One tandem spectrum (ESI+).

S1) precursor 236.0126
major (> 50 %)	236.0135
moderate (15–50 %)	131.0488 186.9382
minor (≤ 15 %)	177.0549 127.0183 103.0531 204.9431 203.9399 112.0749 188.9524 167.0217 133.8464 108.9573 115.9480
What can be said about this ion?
The ion is C5H12NNaO4PS+. This ion alone may not settle the call. Observed at 107 s.

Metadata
MS platform: maXis
Method: LC-MS/MS, qTOF maXis II HD
Material: pesticide standard mix 1
Run type: standard
Dataset: Pesticide standards on the qTOF Maxis II HD in positive and negative ionisation mode. Collected for the EU project 3D-Plant2Cells
Repository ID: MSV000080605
